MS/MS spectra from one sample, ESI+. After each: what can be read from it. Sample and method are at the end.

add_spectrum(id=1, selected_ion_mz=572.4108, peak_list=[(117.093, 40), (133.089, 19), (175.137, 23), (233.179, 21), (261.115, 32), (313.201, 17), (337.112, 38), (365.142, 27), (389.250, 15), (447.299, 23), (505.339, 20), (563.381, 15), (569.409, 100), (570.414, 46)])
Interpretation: Small ions: 117.093 C6H13O2+. Retention time: 8.2 min.

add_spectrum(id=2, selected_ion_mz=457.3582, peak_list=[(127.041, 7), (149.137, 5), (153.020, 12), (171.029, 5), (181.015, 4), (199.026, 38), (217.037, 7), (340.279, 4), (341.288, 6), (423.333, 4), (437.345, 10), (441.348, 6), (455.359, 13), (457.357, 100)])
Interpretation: Tentative composition C30H47O3+. The selected precursor is its M+2 isotope peak. Retention time: 8.2 min.

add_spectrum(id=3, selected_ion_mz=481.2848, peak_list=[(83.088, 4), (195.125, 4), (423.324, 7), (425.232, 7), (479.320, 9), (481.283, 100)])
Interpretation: Tentative composition C32H37N2O2+. A better scan would help confirm this. Retention time: 8.2 min.

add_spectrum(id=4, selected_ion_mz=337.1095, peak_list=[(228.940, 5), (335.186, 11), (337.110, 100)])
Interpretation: Tentative composition C18H18NaO5+. A better scan would help confirm this. Retention time: 8.3 min.

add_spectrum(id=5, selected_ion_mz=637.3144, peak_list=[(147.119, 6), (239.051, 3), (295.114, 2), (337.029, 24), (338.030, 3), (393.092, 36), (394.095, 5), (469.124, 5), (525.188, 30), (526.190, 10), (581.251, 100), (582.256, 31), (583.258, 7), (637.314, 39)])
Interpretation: Precursor loses C4H8 to 581.251. Ranked ion formulas (unconfirmed): C29H49O15+ (score 0.11, explains 96%). Retention time: 8.3 min.

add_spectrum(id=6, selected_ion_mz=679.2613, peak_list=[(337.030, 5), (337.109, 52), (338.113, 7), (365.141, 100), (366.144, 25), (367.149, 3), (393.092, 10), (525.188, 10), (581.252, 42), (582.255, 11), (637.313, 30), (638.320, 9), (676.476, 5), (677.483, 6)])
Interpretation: Ranked ion formulas (unconfirmed): C33H43O15+ (score 0.26, explains 74%). Retention time: 8.3 min.

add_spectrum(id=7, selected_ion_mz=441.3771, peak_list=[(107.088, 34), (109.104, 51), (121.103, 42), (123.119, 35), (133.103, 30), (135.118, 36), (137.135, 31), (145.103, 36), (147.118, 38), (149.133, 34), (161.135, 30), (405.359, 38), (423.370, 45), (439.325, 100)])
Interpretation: Precursor loses H2O to 423.370, 2 H2O to 405.359. Ion C30H49O2+, likely [M+H]+ of C30H48O2; structure open. A better scan would help confirm this. Confidence 0.76. Retention time: 8.3 min.

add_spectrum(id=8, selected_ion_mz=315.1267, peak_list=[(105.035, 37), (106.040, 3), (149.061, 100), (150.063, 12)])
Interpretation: [M+H]+ of C18H18O5; probably Diethylene glycol dibenzoate, O=C(OCCOCCOC(=O)c1ccccc1)c1ccccc1 or a near isomer. Confidence 0.89. Retention time: 8.4 min.
Ranked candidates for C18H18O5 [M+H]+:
Diethylene glycol dibenzoate, O=C(OCCOCCOC(=O)c1ccccc1)c1ccccc1, p=45%
something else, p=55%

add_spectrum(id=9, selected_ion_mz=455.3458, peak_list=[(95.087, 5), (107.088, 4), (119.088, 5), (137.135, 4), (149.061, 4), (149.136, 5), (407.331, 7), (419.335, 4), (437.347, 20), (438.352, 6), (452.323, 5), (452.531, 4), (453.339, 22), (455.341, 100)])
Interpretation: Small ions: 107.088 C8H11+, 95.087 C7H11+. Retention time: 8.4 min.

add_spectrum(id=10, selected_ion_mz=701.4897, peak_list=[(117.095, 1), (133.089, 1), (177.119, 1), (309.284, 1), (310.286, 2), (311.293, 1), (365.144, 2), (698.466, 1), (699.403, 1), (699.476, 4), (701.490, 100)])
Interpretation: Tentative composition C36H70NaO11+. A better scan would help confirm this. Retention time: 8.5 min.

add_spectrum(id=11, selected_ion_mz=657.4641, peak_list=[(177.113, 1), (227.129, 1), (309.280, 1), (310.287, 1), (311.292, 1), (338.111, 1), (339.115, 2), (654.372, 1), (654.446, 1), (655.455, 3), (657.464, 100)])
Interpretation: Tentative composition C34H66NaO10+. A better scan would help confirm this. Retention time: 8.5 min.

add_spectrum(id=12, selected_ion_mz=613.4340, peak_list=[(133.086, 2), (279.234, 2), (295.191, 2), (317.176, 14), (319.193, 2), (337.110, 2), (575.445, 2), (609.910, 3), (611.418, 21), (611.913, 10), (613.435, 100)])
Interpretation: Composition C32H62NaO9+; not identified further. This ion alone may not settle the call. Retention time: 8.5 min.

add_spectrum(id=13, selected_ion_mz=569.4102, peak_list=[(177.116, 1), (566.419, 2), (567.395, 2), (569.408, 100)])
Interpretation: Tentative composition C30H58NaO8+. This ion alone may not settle the call. Retention time: 8.5 min.

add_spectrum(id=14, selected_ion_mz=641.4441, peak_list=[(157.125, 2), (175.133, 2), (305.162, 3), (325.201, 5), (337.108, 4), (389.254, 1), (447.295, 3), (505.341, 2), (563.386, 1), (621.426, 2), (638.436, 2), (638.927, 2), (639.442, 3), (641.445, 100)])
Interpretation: Small ions: 157.125 C9H17O2+. Retention time: 8.6 min.

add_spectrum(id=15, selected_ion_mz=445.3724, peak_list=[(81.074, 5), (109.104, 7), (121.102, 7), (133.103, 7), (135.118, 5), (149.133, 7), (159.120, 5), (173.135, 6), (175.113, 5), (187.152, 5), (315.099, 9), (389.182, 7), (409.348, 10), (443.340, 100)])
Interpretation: Tentative composition C29H49O3+. A better scan would help confirm this. Much of the strong signal is not assigned to this ion. Retention time: 8.6 min.

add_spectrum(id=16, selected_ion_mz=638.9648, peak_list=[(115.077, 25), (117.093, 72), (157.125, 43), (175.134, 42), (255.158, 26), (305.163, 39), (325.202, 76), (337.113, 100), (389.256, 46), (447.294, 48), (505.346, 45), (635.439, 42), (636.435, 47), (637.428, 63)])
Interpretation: Small ions: 157.125 C9H17O2+. Retention time: 8.6 min.

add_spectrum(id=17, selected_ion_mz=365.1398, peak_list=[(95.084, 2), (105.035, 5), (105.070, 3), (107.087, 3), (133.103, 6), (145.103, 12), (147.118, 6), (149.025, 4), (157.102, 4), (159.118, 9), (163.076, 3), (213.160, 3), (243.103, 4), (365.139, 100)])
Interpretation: Tentative composition C20H22NaO5+. A better scan would help confirm this. Confidence 0.74. Retention time: 8.7 min.

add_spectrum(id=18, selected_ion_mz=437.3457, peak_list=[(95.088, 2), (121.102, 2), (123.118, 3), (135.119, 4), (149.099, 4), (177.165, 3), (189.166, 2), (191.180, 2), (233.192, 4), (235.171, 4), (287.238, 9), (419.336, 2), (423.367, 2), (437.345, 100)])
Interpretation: Precursor loses H2O to 419.336. Tentative composition C30H45O2+. Confidence 0.54. Retention time: 8.9 min.

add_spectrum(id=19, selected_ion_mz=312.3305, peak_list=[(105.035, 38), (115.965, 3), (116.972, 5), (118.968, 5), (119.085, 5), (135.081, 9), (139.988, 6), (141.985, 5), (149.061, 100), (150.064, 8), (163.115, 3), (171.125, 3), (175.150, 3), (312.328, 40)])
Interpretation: Tentative composition C20H42NO+. A better scan would help confirm this. Much of the strong signal is not assigned to this ion. Retention time: 8.9 min.

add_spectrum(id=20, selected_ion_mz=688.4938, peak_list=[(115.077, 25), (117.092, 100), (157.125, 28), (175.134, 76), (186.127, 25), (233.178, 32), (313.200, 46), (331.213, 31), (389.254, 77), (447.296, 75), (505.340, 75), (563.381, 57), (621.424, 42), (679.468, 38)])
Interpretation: Tentative composition C37H70NO10+. Retention time: 9.0 min.

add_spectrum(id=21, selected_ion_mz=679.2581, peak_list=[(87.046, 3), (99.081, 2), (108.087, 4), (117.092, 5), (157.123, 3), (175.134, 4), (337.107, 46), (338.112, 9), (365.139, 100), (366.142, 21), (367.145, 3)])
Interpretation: Ranked ion formulas (unconfirmed): C33H43O15+ (score 0.35, explains 89%); C31H44NaO15+ (score 0.15, explains 89%). Retention time: 9.0 min.

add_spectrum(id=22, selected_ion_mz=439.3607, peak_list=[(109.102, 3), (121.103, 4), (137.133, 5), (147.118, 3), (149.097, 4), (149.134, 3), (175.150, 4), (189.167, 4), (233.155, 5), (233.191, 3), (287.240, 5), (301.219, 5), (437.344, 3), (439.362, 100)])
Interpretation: Ion C30H47O2+, likely [M+H]+ of C30H46O2; structure open. Class: Prenol lipids. A better scan would help confirm this. Confidence 0.88. Retention time: 9.1 min.
Ranked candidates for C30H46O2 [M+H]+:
Olean-12-ene-3,11-dione, CC1(C)CCC2(C)CCC3(C)C(=CC(=O)C4C5(C)CCC(=O)C(C)(C)C5CCC43C)C2C1, p=24%
CC1CCC2(C)CCC3(C)C(=CC(=O)C4C5(C)CCC(=O)C(C)(C)C5CCC43C)C2C1C, p=13%
CC1(CO)CCC2(C)CCC3(C)C(=CC(=O)C4C5(C)CC=CC(C)(C)C5CCC43C)C2C1, p=10%
something else, p=53%

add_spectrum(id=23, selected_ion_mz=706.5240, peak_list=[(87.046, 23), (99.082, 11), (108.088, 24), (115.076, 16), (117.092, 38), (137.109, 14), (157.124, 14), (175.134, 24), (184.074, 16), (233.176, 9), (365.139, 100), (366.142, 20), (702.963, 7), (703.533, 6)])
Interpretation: Small ions: 137.109 C8H13N2+, 87.046 C4H7O2+. Retention time: 9.2 min.

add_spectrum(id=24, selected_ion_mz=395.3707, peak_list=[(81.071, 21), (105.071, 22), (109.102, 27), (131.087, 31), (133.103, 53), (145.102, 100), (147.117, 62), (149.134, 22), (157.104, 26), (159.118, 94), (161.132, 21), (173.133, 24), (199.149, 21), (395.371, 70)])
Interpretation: Tentative composition C29H47+. Class: Steroids and steroid derivatives. Confidence 0.88. Retention time: 9.2 min.
Ranked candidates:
Ikshusterol, CCC(CCC(C)C1CCC2C3C(O)C=C4CC(O)CCC4(C)C3CCC12C)C(C)C as [M+H-2H2O]+, p=19%
Stigmast-4-ene-3,6-diol, CCC(CCC(C)C1CCC2C3CC(O)C4=CC(O)CCC4(C)C3CCC12C)C(C)C as [M+H-2H2O]+, p=4%
CCC(CCC(C)C1CCC2C3C=CC4=CC=CCC4(C)C3CCC12C)C(C)C as [M+H]+, p=4%
something else, p=73%

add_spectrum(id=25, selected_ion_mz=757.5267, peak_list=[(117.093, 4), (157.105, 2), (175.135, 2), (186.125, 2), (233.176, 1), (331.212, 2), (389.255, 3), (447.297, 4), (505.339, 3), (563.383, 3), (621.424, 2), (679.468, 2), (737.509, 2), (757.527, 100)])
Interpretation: Tentative composition C42H75N2NaO6P+. This ion alone may not settle the call. Confidence 0.88. Retention time: 9.4 min.

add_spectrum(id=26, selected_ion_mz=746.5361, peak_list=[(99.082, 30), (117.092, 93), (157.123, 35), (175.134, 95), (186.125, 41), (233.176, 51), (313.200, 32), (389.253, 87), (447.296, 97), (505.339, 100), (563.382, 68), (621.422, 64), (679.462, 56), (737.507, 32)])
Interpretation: Ranked ion formulas (unconfirmed): C47H72NO6+ (score 0.12, explains 88%). Retention time: 9.4 min.

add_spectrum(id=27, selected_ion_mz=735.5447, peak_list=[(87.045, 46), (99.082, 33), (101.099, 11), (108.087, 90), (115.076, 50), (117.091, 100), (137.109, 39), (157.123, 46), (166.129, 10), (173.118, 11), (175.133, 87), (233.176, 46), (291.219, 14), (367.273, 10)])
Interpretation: Tentative composition C42H76N2O6P+. A better scan would help confirm this. Confidence 0.85. Retention time: 9.4 min.

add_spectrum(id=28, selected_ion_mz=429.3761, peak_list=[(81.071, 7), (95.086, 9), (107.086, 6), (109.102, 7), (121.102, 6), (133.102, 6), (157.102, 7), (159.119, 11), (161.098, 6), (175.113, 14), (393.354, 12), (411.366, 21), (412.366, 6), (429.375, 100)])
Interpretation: Precursor loses H2O to 411.366, 2 H2O to 393.354. Tentatively CCC(CCC(C)C1CCC2C3C(=O)C=C4CC(O)CCC4(C)C3CCC12C)C(C)C or a related isomer (C29H48O2, [M+H]+). Class: Steroids and steroid derivatives. Confidence 0.50. Retention time: 9.4 min.
Ranked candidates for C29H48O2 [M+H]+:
CCC(CCC(C)C1CCC2C3C(=O)C=C4CC(O)CCC4(C)C3CCC12C)C(C)C, p=24%
6alpha-hydroxystigmast-4-en-3-one, CCC(CCC(C)C1CCC2C3CC(O)C4=CC(=O)CCC4(C)C3CCC12C)C(C)C, p=10%
CCC(CCC(C)C1CCC2C3C(C=O)=C4CC(O)CCC4(C)C3CCC12C)C(C)C, p=5%
something else, p=61%

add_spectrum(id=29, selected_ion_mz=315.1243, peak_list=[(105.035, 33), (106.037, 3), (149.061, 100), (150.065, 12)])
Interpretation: [M+H]+ of C18H18O5; probably Diethylene glycol dibenzoate, O=C(OCCOCCOC(=O)c1ccccc1)c1ccccc1 or a near isomer. Confidence 0.89. Retention time: 9.6 min.
Ranked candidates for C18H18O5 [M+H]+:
Diethylene glycol dibenzoate, O=C(OCCOCCOC(=O)c1ccccc1)c1ccccc1, p=45%
something else, p=55%

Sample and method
Organism: Homo sapiens
Instrument: maXis
Study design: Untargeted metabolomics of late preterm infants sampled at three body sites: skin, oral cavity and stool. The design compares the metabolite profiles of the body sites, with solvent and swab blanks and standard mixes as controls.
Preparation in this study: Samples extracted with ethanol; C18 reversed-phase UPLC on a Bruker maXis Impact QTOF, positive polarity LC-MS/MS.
Clinical group: healthy late preterm infant
Method: C18 RP-UPLC maXis Impact positive mode
Material: oral cavity swab
Tags: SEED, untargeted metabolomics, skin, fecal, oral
